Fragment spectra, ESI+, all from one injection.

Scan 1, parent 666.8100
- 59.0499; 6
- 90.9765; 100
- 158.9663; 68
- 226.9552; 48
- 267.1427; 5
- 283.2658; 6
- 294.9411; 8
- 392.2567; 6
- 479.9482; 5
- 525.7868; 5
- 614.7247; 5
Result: Reads as inorganic or metal-containing ion. RT 6.5 min.

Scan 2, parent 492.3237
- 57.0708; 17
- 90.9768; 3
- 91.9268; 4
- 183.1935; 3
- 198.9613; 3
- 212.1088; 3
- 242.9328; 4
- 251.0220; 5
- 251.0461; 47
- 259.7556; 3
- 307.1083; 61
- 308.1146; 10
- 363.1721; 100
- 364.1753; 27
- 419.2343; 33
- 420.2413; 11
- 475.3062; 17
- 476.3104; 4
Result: Tentatively bis(2,4-ditert-butylphenyl) hydrogen phosphate, CC(C)(C)c1ccc(OP(=O)(O)Oc2ccc(C(C)(C)C)cc2C(C)(C)C)c(C(C)(C)C)c1 (C28H43O4P, [M+NH4]+). Class: Organic phosphoric acids and derivatives. RT 6.5 min.
Candidates for C28H43O4P [M+NH4]+, with the chance of each: bis(2,4-ditert-butylphenyl) hydrogen phosphate, CC(C)(C)c1ccc(OP(=O)(O)Oc2ccc(C(C)(C)C)cc2C(C)(C)C)c(C(C)(C)C)c1 (63%) | bis(2,6-ditert-butylphenyl) hydrogen phosphate, CC(C)(C)c1cccc(C(C)(C)C)c1OP(=O)(O)Oc1c(C(C)(C)C)cccc1C(C)(C)C (4%) | bis(3,5-ditert-butylphenyl) hydrogen phosphate, CC(C)(C)c1cc(OP(=O)(O)Oc2cc(C(C)(C)C)cc(C(C)(C)C)c2)cc(C(C)(C)C)c1 (3%) | other (30%)
Annotated peaks: 57.0708: C4H9+ | 251.0461: C12H12O4P+ | 307.1083: C16H20O4P+ (loss of C12H27N) | 363.1721: C20H28O4P+ (loss of C8H19N) | 419.2343: C24H36O4P+ (loss of C4H11N)

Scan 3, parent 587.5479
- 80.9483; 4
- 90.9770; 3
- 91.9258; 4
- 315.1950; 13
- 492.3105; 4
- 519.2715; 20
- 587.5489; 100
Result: Composition C36H72N2NaO2+; not identified further. This ion alone may not settle the call. RT 6.5 min.

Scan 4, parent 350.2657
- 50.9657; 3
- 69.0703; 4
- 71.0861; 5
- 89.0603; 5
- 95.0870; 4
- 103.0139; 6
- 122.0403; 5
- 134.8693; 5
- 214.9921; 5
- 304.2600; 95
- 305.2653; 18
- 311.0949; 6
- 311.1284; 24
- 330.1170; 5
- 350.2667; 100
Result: Tentative composition C21H36NO3+. This scan alone may not settle the call. RT 6.5 min.

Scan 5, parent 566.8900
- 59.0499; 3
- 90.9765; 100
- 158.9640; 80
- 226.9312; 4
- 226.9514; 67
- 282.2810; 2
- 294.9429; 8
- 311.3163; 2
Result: Reads as inorganic or metal-containing ion. RT 6.5 min.

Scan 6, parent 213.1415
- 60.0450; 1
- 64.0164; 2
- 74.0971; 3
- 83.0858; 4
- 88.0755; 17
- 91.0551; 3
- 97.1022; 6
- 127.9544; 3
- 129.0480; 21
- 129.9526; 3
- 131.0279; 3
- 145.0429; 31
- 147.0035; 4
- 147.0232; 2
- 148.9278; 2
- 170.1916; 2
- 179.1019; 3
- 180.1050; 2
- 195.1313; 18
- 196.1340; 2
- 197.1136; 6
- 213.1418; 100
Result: Neutral losses: H2O to 195.1313. Low-mass fragments fit 97.1022 C7H13+, 91.0551 C7H7+, 83.0858 C6H11+, 74.0971 C4H12N+. No confident formula. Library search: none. RT 6.5 min.

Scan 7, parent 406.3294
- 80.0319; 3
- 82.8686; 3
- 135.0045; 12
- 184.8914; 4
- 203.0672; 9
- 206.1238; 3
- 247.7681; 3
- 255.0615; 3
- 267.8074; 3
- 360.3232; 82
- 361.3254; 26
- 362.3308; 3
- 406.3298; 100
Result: Tentative composition C23H45NNaO3+. This ion alone may not settle the call. RT 6.6 min.
Annotated peaks: 360.3232: C22H43NNaO+ (loss of CH2O2) | 406.3298: C23H45NNaO3+ precursor

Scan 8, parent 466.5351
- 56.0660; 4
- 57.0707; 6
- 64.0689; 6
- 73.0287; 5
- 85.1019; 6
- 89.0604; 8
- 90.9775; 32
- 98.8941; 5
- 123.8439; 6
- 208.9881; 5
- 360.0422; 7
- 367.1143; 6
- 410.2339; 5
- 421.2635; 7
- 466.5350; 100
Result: Tentative composition C32H68N+. This scan alone may not settle the call. RT 6.6 min.

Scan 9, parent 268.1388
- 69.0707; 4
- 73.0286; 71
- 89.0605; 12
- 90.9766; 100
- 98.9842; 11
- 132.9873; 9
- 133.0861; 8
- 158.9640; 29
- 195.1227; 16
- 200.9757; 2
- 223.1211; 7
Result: Low-mass fragments fit 89.0605 C4H9O2+, 73.0286 C3H5O2+. No confident formula. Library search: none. RT 6.7 min.

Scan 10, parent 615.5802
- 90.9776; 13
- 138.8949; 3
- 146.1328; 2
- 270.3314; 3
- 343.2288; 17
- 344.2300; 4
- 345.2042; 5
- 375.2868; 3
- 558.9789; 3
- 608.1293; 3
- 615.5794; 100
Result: Composition C38H76N2NaO2+; not identified further. This ion alone may not settle the call. RT 6.7 min.

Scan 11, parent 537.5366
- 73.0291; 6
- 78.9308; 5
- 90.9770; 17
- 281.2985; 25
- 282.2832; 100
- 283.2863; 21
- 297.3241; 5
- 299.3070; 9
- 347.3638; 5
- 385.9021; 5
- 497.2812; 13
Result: Tentative composition C34H69N2O2+. This scan alone may not settle the call. Some main peaks are unassigned, so the spectrum may be mixed. RT 6.7 min.

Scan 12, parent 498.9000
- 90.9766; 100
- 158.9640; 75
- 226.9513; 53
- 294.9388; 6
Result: Likely salt cluster ion: C7H3O10F6Na6+. RT 6.7 min.

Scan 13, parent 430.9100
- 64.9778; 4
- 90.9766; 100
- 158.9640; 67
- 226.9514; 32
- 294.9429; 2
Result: Reads as inorganic or metal-containing ion. RT 6.7 min.

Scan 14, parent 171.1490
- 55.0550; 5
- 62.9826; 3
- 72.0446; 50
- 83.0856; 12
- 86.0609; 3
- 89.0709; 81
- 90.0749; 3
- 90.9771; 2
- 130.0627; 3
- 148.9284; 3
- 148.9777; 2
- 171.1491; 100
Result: C9H19N2O+; most likely C9H18N2O as [M+H]+. No structure assigned. RT 6.7 min.
Candidates for C9H18N2O [M+H]+, with the chance of each: 3-Cyclohexyl-1,1-dimethylurea, CN(C)C(=O)NC1CCCCC1 (28%) | other (72%)
Annotated peaks: 55.0550: C4H7+ (loss of C5H12N2O) | 72.0446: C3H6NO+ (loss of C6H13N) | 83.0856: C6H11+ (loss of C3H8N2O) | 89.0709: C3H9N2O+ (loss of C6H10) | 171.1491: C9H19N2O+ precursor

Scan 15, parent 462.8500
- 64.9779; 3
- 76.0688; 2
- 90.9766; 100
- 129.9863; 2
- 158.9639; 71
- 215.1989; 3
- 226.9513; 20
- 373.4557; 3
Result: Likely salt cluster ion: C4H8O10Cl2Na6K+. RT 6.7 min.

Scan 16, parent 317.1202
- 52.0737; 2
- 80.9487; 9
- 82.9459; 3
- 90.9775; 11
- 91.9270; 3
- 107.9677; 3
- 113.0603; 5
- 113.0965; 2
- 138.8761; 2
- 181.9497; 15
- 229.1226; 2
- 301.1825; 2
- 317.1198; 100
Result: Tentative composition C12H22NaO8+. This ion alone may not settle the call. RT 6.7 min.

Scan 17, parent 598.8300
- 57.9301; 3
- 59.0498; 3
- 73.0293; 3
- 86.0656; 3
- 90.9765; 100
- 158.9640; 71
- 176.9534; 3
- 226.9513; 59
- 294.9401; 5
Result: Reads as inorganic or metal-containing ion. RT 6.7 min.

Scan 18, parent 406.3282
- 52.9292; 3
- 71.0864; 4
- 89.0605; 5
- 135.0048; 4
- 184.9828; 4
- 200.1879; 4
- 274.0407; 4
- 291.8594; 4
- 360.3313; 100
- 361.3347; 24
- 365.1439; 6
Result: Tentative composition C25H44NO3+. This scan alone may not settle the call. RT 6.7 min.

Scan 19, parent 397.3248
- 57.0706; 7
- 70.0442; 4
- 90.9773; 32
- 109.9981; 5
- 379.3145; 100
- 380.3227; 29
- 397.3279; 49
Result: Neutral losses: H2O to 379.3145. Low-mass fragments fit 57.0706 C4H9+. No confident formula. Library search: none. RT 6.8 min.

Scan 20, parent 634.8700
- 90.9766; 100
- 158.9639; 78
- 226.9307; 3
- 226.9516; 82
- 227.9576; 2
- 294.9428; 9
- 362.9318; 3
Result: Reads as inorganic or metal-containing ion. RT 6.8 min.

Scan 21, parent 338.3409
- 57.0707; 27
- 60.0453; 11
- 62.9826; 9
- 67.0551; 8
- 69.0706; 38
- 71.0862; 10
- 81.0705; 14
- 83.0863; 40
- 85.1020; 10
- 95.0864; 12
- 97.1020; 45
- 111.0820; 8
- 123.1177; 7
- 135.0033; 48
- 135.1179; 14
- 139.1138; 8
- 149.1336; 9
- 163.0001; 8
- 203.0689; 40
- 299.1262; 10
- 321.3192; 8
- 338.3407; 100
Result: C22H44NO+; most likely C22H43NO as [M+H]+. No structure assigned. RT 6.8 min.
Annotated peaks: 57.0707: C4H9+ | 60.0453: C2H6NO+ | 67.0551: C5H7+ | 69.0706: C5H9+ | 71.0862: C5H11+ | 81.0705: C6H9+ | 83.0863: C6H11+ | 85.1020: C6H13+ | 95.0864: C7H11+ | 97.1020: C7H13+ | 123.1177: C9H15+ | 135.1179: C10H15+ | 149.1336: C11H17+ (loss of C11H27NO) | 338.3407: C22H44NO+ precursor

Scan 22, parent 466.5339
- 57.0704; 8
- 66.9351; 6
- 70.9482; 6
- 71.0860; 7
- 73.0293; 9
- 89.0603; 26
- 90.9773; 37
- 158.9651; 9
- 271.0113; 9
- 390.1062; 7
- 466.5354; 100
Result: Tentative composition C32H68N+. This scan alone may not settle the call. RT 6.8 min.

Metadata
Source: Homo sapiens
MS platform: Q Exactive
Preparation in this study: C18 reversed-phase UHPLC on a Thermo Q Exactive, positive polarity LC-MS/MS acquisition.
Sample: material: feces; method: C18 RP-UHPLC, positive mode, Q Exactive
Title: ONR HumanStudy
MassIVE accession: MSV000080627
